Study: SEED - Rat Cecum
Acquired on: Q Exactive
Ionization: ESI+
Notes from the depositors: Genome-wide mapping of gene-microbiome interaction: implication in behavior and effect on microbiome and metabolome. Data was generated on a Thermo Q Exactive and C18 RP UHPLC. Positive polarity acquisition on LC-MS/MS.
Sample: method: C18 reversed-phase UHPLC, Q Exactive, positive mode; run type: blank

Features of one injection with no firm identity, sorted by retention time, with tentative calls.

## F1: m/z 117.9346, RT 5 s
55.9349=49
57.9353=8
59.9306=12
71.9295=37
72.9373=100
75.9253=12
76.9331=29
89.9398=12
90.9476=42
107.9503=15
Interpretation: Likely inorganic or metal-containing ion. (p = 0.65)

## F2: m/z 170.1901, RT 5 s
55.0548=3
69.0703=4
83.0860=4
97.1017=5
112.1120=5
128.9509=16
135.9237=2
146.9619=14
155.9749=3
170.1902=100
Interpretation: Ion C11H24N+, likely [M+H]+ of C11H23N; structure open.

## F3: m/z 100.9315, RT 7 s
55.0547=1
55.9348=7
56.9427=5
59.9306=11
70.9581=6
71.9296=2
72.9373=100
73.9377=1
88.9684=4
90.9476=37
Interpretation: Likely inorganic or metal-containing ion. (p = 0.80)

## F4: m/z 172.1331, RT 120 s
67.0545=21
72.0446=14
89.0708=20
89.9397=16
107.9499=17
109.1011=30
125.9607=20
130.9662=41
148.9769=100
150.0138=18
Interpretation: Ion C9H18NO2+, likely [M+NH4]+ of C9H14O2; structure open. Much of the strong signal is not assigned to this ion.

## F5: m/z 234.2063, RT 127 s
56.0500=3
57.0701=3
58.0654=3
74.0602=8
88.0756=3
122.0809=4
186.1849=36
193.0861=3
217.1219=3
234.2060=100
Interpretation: [M+H]+ of C12H27NO3; best candidate, uncertain: N,N-bis(2-hydroxyethyl)octan-1-amine oxide, CCCCCCCC[N+]([O-])(CCO)CCO. Likely class: Organonitrogen compounds. (p = 0.50).
Structure candidates for C12H27NO3 [M+H]+, most likely first: N,N-bis(2-hydroxyethyl)octan-1-amine oxide, CCCCCCCC[N+]([O-])(CCO)CCO 50%; CCCCC(CC)C[N+]([O-])(CCO)CCO (in silico) 3%; other 47%
Peak formulas, by exact mass: 56.0500 C3H6N+ (C9H22O3 lost); 57.0701 C4H9+ (C8H19NO3 lost); 58.0654 C3H8N+ (C9H20O3 lost); 74.0602 C3H8NO+ (C9H20O2 lost); 88.0756 C4H10NO+ (C8H18O2 lost); 122.0809 C4H12NO3+ (C8H16 lost); 186.1849 C11H24NO+ (CH4O2 lost); 234.2060 precursor

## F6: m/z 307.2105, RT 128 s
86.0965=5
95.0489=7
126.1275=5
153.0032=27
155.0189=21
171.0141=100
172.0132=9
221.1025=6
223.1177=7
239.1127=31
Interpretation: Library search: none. No formula scored well.

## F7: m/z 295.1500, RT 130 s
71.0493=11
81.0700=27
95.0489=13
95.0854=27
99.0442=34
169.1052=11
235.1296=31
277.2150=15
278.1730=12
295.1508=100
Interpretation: Best ion formula, uncertain: C11H23N2O7+. The call may need more than this one scan. (p = 0.54).
Peak formulas, by exact mass: 71.0493 C4H7O+; 81.0700 C6H9+; 95.0489 C6H7O+; 95.0854 C7H11+; 99.0442 C5H7O2+ (C6H16N2O5 lost); 235.1296 C9H19N2O5+ (C2H4O2 lost); 295.1508 precursor

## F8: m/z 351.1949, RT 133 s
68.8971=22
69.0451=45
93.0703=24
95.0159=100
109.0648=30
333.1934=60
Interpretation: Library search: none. No formula scored well.

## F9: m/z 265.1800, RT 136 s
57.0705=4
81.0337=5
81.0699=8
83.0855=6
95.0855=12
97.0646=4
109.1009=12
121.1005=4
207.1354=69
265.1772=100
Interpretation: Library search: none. No formula scored well.

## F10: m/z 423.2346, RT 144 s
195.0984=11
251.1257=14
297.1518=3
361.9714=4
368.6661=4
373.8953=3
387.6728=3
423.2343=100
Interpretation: Best ion formula, uncertain: C21H36NaO7+. (p = 0.81).
Peak formulas, by exact mass: 195.0984 C9H16NaO3+; 251.1257 C12H20NaO4+ (C9H16O3 lost); 423.2343 precursor

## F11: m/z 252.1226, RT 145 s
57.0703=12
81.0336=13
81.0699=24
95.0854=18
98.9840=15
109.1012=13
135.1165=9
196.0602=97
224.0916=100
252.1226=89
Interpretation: Ion C13H18NO4+, likely [M+H]+ of C13H17NO4; structure open. (p = 0.90).
Structure candidates for C13H17NO4 [M+H]+, most likely first: CCOC(=O)c1cc(C(=O)OCC)c(C)nc1C 48%; diethyl 2-ethylpyridine-3,5-dicarboxylate, CCOC(=O)c1cnc(CC)c(C(=O)OCC)c1 7%; other 45%
Peak formulas, by exact mass: 57.0703 C4H9+ (C9H9NO4 lost); 81.0336 C5H5O+ (C8H13NO3 lost); 81.0699 C6H9+ (C7H9NO4 lost); 95.0854 C7H11+ (C6H7NO4 lost); 109.1012 C8H13+ (C5H5NO4 lost); 135.1165 C10H15+ (C3H3NO4 lost); 196.0602 C9H10NO4+ (C4H8 lost); 224.0916 C11H14NO4+ (C2H4 lost); 252.1226 precursor

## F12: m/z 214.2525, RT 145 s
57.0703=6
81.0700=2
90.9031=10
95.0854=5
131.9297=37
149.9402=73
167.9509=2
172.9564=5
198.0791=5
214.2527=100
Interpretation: Best ion formula, uncertain: C14H32N+. Much of the strong signal is not assigned to this ion.

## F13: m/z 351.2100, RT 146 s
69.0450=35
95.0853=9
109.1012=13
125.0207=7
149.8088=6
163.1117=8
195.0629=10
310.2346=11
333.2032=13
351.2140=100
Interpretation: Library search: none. No formula scored well.

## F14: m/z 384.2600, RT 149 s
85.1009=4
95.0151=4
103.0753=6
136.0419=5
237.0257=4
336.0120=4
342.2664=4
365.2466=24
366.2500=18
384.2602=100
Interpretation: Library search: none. No formula scored well. Mass differences fit H2O to 366.2500.

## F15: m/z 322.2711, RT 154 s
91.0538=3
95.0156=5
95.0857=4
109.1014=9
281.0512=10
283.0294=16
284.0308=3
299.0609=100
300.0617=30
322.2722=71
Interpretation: Likely siloxane background ion. (p = 0.95)

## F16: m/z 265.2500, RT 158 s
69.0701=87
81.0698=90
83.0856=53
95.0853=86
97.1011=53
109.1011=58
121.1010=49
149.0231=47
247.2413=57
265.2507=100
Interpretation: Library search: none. Ranked ion formulas (unconfirmed): C16H34NaO+ 0.23.

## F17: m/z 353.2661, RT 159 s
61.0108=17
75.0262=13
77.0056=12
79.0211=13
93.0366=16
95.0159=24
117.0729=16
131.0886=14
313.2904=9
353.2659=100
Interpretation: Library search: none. No formula scored well.

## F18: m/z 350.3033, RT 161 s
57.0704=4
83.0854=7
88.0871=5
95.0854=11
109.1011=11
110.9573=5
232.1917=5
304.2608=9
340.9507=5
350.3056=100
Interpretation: The ion is C22H40NO2+. A better scan would help confirm this. (p = 0.90).
Peak formulas, by exact mass: 57.0704 C4H9+; 83.0854 C6H11+; 95.0854 C7H11+; 109.1011 C8H13+; 350.3056 precursor

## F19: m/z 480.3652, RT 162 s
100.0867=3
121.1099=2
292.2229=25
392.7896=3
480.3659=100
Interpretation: Best ion formula, uncertain: C26H51NNaO5+. (p = 0.59)

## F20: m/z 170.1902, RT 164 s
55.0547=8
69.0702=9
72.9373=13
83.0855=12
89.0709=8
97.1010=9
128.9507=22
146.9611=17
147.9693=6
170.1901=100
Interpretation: Ion C11H24N+, likely [M+H]+ of C11H23N; structure open.

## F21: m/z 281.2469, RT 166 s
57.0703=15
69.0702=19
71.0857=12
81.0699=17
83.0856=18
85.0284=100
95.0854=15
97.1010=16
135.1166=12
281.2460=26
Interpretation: Ion C18H33O2+, likely [M+H]+ of C18H32O2; structure open. (p = 0.71).
Structure candidates for C18H32O2 [M+H]+, most likely first: CCCCCCCCCCCCC1CC(=O)C=C(C)O1 (in silico) 13%; 5,5-dihexylcyclohexane-1,3-dione, CCCCCCC1(CCCCCC)CC(=O)CC(=O)C1 7%; other 80%
Peak formulas, by exact mass: 57.0703 C4H9+; 69.0702 C5H9+; 71.0857 C5H11+; 81.0699 C6H9+; 83.0856 C6H11+ (C12H22O2 lost); 85.0284 C4H5O2+ (C14H28 lost); 95.0854 C7H11+ (C11H22O2 lost); 97.1010 C7H13+ (C11H20O2 lost); 135.1166 C10H15+ (C8H18O2 lost); 281.2460 precursor

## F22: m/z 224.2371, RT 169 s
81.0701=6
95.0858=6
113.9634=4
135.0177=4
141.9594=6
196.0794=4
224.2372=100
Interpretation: The ion is C15H30N+.

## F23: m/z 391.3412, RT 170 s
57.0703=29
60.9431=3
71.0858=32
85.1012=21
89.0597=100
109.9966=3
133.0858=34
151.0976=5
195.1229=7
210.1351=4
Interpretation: [M+H]+ of C22H46O5; a weak lead is 2-[2-[2-(2-tetradecoxyethoxy)ethoxy]ethoxy]ethanol, CCCCCCCCCCCCCCOCCOCCOCCOCCO or something close to it. Likely class: Organooxygen compounds. (p = 0.65).
Structure candidates for C22H46O5 [M+H]+, most likely first: 2-[2-[2-(2-tetradecoxyethoxy)ethoxy]ethoxy]ethanol, CCCCCCCCCCCCCCOCCOCCOCCOCCO 65%; other 35%
Peak formulas, by exact mass: 57.0703 C4H9+; 71.0858 C5H11+; 85.1012 C6H13+; 195.1229 C8H19O5+ (C14H28 lost)

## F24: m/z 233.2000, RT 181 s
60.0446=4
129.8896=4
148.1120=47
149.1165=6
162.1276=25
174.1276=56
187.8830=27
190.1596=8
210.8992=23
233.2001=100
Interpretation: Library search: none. No formula scored well. Mass differences fit C3H9N to 174.1276.

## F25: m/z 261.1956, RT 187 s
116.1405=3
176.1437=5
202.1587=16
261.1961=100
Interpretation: Ion C16H25N2O+, likely [M+H]+ of C16H24N2O; structure open. (p = 0.78).
Peak formulas, by exact mass: 176.1437 C12H18N+ (C4H7NO lost); 202.1587 C14H20N+ (C2H5NO lost); 261.1961 precursor

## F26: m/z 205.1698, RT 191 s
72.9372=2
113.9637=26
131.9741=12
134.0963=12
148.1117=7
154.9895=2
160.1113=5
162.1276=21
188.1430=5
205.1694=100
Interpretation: Ion C13H21N2+, likely [M+H]+ of C13H20N2; structure open. (p = 0.95).
Structure candidates for C13H20N2 [M+H]+, most likely first: 1-(3,5-dimethylphenyl)-1,4-diazepane, Cc1cc(C)cc(N2CCCNCC2)c1 5%; 1-(2,6-dimethylphenyl)-1,4-diazepane, Cc1cccc(C)c1N1CCCNCC1 5%; 1-(3,4-dimethylphenyl)-1,4-diazepane, Cc1ccc(N2CCCNCC2)cc1C 5%; other 85%
Peak formulas, by exact mass: 134.0963 C9H12N+ (C4H9N lost); 148.1117 C10H14N+ (C3H7N lost); 160.1113 C11H14N+ (C2H7N lost); 162.1276 C11H16N+ (C2H5N lost); 188.1430 C13H18N+ (NH3 lost); 205.1694 precursor

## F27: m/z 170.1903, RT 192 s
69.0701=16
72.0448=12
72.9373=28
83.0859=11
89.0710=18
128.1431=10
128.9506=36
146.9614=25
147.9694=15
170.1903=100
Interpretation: Ion C11H24N+, likely [M+H]+ of C11H23N; structure open.

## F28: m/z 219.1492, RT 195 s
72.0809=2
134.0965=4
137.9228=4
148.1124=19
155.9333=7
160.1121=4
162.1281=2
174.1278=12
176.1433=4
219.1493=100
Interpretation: Ion C13H19N2O+, likely [M+H]+ of C13H18N2O; structure open. (p = 0.82).
Peak formulas, by exact mass: 72.0809 C4H10N+ (C9H9NO lost); 134.0965 C9H12N+ (C4H7NO lost); 148.1124 C10H14N+ (C3H5NO lost); 160.1121 C11H14N+ (C2H5NO lost); 162.1281 C11H16N+ (C2H3NO lost); 174.1278 C12H16N+ (CH3NO lost); 176.1433 C12H18N+ (HNCO lost); 219.1493 precursor

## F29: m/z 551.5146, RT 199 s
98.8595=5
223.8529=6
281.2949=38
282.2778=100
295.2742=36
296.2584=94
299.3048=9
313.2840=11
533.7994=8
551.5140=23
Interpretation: Best ion formula, uncertain: C34H67N2O3+. (p = 0.84).
Peak formulas, by exact mass: 281.2949 C18H37N2+; 282.2778 C18H36NO+; 295.2742 C18H35N2O+; 296.2584 C18H34NO2+; 299.3048 C18H39N2O+; 313.2840 C18H37N2O2+; 551.5140 precursor

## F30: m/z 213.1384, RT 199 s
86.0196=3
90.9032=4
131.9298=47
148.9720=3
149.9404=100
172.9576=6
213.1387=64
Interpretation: Likely inorganic or metal-containing ion. (p = 0.80)
